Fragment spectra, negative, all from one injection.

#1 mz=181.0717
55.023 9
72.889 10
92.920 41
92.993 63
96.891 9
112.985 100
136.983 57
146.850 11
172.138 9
Best ion formula, uncertain: C6H13O6-. Some main peaks are unassigned, so the spectrum may be mixed. The spectrum may be mixed. tR 0.4 min. Collision energy 35.

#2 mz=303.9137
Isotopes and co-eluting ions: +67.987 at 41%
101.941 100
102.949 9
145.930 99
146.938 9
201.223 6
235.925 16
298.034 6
Reads as inorganic or metal-containing ion. Confidence 0.80. tR 0.5 min. Collision energy 35.

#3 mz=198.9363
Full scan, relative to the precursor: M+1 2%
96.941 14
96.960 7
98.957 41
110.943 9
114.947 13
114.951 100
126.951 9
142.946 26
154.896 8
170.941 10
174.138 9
Reads as inorganic or metal-containing ion. Confidence 0.80. tR 0.5 min. Collision energy 35.

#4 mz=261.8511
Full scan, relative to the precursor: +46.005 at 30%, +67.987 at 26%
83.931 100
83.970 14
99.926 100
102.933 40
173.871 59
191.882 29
Reads as inorganic or metal-containing ion. Confidence 0.80. tR 0.5 min. Collision energy 35.

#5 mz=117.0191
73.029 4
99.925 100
Ion formula C4H5O4-; adduct and structure open. A better scan would help confirm this. Some main peaks are unassigned, so the spectrum may be mixed. The spectrum may be mixed. tR 0.5 min. Collision energy 35.

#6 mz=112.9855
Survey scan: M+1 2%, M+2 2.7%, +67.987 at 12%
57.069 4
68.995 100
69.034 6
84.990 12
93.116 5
Peaks explained: 84.990 CF3O-, 68.995 CF3-. Likely Trifluoroacetic acid, O=C(O)C(F)(F)F (C2HF3O2, [M-H]-). Confidence 0.81. tR 0.5 min. Collision energy 35.
Structure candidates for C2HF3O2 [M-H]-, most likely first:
0.81 Trifluoroacetic acid, O=C(O)C(F)(F)F
0.19 none of these

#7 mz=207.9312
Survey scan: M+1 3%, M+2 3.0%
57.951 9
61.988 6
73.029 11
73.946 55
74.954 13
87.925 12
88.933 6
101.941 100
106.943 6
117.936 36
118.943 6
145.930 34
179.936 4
Reads as inorganic or metal-containing ion. Confidence 0.80. tR 0.5 min. Collision energy 35.

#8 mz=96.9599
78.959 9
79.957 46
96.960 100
Reads as inorganic or metal-containing ion. Confidence 0.65. tR 0.5 min. Collision energy 35.

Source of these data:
Sample origin: Homo sapiens
Instrument: Thermo Fusion Tribrid Orbitrap
Sample: material: colon biopsy; treatment: after FMT-AID; clinical group: ulcerative colitis; chromatography: Reversed phase; ACQUITY UPLC CSH C18 (100 x 1 mm, 1.7 um); factor: Post-FMT
Study: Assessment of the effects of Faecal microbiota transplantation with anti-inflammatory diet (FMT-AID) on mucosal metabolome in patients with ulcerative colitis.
